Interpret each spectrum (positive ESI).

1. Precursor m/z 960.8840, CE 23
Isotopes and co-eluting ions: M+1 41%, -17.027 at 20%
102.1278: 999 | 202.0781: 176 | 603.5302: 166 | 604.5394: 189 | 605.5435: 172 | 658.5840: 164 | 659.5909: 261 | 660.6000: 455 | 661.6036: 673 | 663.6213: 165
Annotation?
Tentative composition C61H116NO6+. What was isolated is the M+2 isotope of that ion. Retention time: 792 s.

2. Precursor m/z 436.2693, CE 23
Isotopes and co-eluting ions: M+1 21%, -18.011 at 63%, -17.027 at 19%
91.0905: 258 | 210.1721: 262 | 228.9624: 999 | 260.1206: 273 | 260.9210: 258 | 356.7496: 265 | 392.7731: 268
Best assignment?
Tentative composition C24H38NO6+. This scan alone may not settle the call. Much of the strong signal is not assigned to this ion. Retention time: 793 s.

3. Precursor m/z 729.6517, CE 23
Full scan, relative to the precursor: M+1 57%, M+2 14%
361.3076: 187 C22H42NaO2+ | 369.3519: 10 C27H45+ | 729.6505: 999 precursor
Best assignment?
Probably CE 22:1, C49H86O2, as [M+Na]+. Confidence 0.71. Retention time: 793 s.

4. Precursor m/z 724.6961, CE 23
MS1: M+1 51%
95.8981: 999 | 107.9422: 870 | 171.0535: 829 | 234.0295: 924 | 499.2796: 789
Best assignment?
Tentative composition C49H90NO2+. Another ion of the same compound would help confirm this. Much of the strong signal is not assigned to this ion. Retention time: 793 s.

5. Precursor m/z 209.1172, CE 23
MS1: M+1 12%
135.0804: 764 C9H11O+ loss of C3H6O2 | 149.0232: 16 | 209.1171: 999 precursor
Best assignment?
Likely formula C12H16O3 ([M+H]+, ion C12H17O3+). Confidence 0.84. Retention time: 793 s.

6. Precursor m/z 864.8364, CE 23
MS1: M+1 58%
91.9863: 73 | 127.8347: 76 | 165.1223: 80 | 244.0625: 73 | 308.8791: 82 | 338.4037: 78 | 563.5413: 159 C37H71O3+ | 565.5589: 414 | 577.5200: 221 | 591.5719: 999 C39H75O3+
Which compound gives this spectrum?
Tentative composition C55H110NO5+. Retention time: 794 s.

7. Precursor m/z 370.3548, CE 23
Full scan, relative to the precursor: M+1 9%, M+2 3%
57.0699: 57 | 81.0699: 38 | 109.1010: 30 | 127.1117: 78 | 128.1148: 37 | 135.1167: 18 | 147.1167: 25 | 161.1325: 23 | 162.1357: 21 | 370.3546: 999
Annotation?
The ion is C27H45+. What was isolated is the M+1 isotope of that ion. Retention time: 794 s.

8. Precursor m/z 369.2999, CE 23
57.0699: 133 C4H9+ | 81.0699: 99 C6H9+ | 99.0804: 37 C6H11O+ | 109.1012: 56 C8H13+ | 127.1117: 246 C8H15O+ | 135.1168: 45 C10H15+ | 147.1168: 68 C11H15+ | 161.1324: 53 C12H17+ | 243.2107: 42 | 369.3007: 999 precursor
Best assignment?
Tentative composition C22H41O4+. Possibly formed in the source. Confidence 0.57. The spectrum may be mixed. Retention time: 795 s.

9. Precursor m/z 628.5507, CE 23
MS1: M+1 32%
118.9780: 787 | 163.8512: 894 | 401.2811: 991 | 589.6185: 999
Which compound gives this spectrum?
Tentative composition C37H74NO6+. This scan alone may not settle the call. Much of the strong signal is not assigned to this ion. Retention time: 797 s.

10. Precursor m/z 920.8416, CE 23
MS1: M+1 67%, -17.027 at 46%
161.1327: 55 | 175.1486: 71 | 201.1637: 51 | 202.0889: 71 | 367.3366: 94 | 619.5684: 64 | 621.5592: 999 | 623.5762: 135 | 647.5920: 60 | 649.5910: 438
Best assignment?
No confident formula. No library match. Retention time: 798 s.

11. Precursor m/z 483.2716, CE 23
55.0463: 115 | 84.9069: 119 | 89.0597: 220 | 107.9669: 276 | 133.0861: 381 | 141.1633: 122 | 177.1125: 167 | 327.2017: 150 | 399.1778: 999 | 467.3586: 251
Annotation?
Candidate ion formulas, none certain: C22H44O9P+ 0.64. The first would be C22H43O9P as [M+H]+. Assuming C22H44O9P+: fragments: 399.1778 C16H32O9P+, 177.1125 C8H17O4+, 141.1633 C10H21+, 133.0861 C6H13O3+, 89.0597 C4H9O2+. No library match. Retention time: 798 s.

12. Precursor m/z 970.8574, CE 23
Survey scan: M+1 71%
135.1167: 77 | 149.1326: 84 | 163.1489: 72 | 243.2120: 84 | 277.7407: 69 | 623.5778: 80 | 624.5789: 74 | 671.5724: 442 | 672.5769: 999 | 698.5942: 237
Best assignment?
No confident formula. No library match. Retention time: 799 s.

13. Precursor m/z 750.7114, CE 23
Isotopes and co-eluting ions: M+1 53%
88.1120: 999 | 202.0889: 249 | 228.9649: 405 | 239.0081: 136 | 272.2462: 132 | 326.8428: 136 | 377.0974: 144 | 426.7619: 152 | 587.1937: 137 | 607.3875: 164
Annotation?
Tentative composition C51H92NO2+. Much of the strong signal is not assigned to this ion. Retention time: 799 s.

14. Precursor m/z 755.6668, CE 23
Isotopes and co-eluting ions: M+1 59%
102.1277: 5 | 228.9685: 14 | 369.3506: 7 C27H45+ | 387.3236: 133 C24H44NaO2+ | 755.6664: 999 precursor
Best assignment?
Tentative composition C51H88NaO2+. Another ion of the same compound would help confirm this. Confidence 0.78. Retention time: 799 s.

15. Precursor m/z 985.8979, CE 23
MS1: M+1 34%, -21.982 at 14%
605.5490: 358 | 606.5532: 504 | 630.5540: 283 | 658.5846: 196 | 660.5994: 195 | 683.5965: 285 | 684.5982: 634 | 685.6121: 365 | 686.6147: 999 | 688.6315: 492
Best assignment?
The ion is C63H118NO6+. What was isolated is the M+1 isotope of that ion. Retention time: 799 s.

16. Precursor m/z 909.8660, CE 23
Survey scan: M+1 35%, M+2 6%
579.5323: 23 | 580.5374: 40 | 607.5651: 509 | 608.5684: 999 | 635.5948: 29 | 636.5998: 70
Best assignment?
The ion is C57H114NO6+. What was isolated is the M+1 isotope of that ion. Retention time: 800 s.

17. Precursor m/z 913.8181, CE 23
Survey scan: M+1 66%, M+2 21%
607.5669: 21 C39H75O4+ | 629.5464: 60 C39H74NaO4+ | 913.8174: 999 precursor
Best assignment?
The ion is C57H110NaO6+. Confidence 0.98. Retention time: 801 s.

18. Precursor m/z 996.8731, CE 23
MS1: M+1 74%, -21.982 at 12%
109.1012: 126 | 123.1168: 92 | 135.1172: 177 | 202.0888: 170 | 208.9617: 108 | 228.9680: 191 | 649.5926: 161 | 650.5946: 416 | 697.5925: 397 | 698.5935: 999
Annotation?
No confident formula. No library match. Retention time: 802 s.

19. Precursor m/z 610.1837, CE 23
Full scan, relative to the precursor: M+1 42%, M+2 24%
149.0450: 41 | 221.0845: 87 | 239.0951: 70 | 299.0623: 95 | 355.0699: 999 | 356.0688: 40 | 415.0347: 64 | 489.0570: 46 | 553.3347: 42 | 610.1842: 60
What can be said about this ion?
Likely siloxane background ion. Confidence 0.95. Retention time: 802 s.

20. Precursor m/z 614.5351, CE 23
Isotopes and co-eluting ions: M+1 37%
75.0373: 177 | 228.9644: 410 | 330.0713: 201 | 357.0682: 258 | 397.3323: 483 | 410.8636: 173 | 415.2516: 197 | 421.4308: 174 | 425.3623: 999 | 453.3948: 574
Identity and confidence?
The ion is C36H72NO6+. This scan alone may not settle the call. Retention time: 802 s.

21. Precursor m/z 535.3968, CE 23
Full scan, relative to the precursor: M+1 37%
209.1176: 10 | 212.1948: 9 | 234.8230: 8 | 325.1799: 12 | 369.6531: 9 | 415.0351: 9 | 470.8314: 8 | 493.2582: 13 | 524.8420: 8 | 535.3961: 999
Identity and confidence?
Tentative composition C30H56NaO6+. Another ion of the same compound would help confirm this. Retention time: 803 s.

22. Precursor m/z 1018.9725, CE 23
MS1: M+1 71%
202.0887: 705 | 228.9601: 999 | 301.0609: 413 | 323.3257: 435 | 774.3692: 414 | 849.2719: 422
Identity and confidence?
Tentative composition C65H128NO6+. Much of the strong signal is not assigned to this ion. Retention time: 803 s.

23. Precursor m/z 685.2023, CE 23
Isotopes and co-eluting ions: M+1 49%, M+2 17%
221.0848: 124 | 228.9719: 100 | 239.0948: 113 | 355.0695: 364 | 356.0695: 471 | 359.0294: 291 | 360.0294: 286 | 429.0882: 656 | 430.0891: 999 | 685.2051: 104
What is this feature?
Likely siloxane background ion. Confidence 0.95. Retention time: 804 s.

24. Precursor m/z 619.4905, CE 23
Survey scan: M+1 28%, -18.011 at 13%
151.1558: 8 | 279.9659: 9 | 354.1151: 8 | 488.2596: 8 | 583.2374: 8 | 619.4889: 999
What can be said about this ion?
The ion is C36H68NaO6+. Another ion of the same compound would help confirm this. Retention time: 804 s.

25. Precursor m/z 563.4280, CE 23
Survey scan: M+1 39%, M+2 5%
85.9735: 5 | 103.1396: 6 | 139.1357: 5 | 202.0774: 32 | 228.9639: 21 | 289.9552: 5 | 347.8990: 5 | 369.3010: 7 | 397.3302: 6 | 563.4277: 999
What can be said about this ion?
Tentative composition C32H60NaO6+. This scan alone may not settle the call. Retention time: 807 s.

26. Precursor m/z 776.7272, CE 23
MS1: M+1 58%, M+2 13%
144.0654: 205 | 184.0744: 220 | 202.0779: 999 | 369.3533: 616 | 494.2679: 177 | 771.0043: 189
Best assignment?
Tentative composition C53H94NO2+. This scan alone may not settle the call. Retention time: 807 s.

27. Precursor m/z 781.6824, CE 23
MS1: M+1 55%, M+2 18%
202.0778: 12 | 413.3390: 117 C26H46NaO2+ | 781.6822: 999 precursor
Best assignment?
Tentatively the lipid CE 26:3 (C53H90O2, [M+Na]+). Another ion of the same compound would help confirm this. Confidence 0.69. Retention time: 807 s.

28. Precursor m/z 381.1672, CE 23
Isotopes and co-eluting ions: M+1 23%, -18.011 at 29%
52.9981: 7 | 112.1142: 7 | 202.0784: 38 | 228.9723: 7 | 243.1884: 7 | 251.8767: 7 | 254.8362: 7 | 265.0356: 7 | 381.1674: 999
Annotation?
Tentative composition C21H26NaO5+. Another ion of the same compound would help confirm this. Retention time: 808 s.

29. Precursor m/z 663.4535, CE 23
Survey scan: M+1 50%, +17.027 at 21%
228.9651: 26 | 380.3522: 108 | 381.3564: 69 | 495.2660: 210 C30H40O4P+ | 551.3280: 767 C34H48O4P+ | 552.3306: 28 | 607.3906: 999 C38H56O4P+ loss of C4H8 | 608.3937: 33 | 645.5993: 23 | 663.4521: 371 precursor
What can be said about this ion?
Likely Tris(2,4-di-tert-butylphenyl)phosphate, CC(C)(C)c1ccc(OP(=O)(Oc2ccc(C(C)(C)C)cc2C(C)(C)C)Oc2ccc(C(C)(C)C)cc2C(C)(C)C)c(C(C)(C)C)c1 (C42H63O4P, [M+H]+). Likely class: Organic phosphoric acids and derivatives. Confidence 0.78. Retention time: 808 s.
Structure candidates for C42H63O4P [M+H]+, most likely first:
- Tris(2,4-di-tert-butylphenyl)phosphate, CC(C)(C)c1ccc(OP(=O)(Oc2ccc(C(C)(C)C)cc2C(C)(C)C)Oc2ccc(C(C)(C)C)cc2C(C)(C)C)c(C(C)(C)C)c1, p=0.78
- none of these, p=0.22

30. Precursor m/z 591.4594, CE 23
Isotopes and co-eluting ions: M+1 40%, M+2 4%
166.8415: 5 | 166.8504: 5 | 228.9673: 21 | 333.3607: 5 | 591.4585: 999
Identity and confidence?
The ion is C34H64NaO6+. Another ion of the same compound would help confirm this. Retention time: 808 s.

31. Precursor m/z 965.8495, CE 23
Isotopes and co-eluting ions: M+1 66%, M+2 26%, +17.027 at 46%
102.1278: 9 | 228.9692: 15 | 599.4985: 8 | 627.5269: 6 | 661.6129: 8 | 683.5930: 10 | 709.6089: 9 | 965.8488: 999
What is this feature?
The ion is C61H114NaO6+. Another ion of the same compound would help confirm this. Retention time: 808 s.

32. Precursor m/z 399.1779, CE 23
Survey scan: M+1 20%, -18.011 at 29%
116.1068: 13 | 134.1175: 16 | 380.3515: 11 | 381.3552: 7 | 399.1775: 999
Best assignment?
Tentative composition C21H28NaO6+. Another ion of the same compound would help confirm this. Retention time: 809 s.

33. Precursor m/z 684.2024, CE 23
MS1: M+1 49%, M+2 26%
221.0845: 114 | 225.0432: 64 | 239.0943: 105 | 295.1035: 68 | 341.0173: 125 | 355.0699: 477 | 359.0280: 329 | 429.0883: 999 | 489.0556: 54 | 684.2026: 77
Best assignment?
Likely siloxane background ion. Confidence 0.95. Retention time: 810 s.

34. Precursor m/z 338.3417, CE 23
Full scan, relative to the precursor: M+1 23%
81.0700: 15 C6H9+ | 83.0854: 14 C6H11+ | 95.0856: 13 C7H11+ | 97.1010: 27 C7H13+ | 162.9126: 12 | 228.9592: 34 | 256.2625: 12 C16H34NO+ loss of C6H10 | 303.3042: 64 C22H39+ loss of H2O + NH3 | 321.3152: 77 C22H41O+ loss of NH3 | 338.3416: 999 precursor
What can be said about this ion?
Tentatively the lipid FA 22:1 amide (C22H43NO, [M+H]+). Confidence 0.68. Retention time: 810 s.

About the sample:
Sample origin: Homo sapiens
Instrument: Thermo Orbitrap Exploris 240
Treatment: mock infection
Strain: HFF-hTERT fibroblasts
Time: 24 hours post infection
Material: cultured fibroblast cells
Sample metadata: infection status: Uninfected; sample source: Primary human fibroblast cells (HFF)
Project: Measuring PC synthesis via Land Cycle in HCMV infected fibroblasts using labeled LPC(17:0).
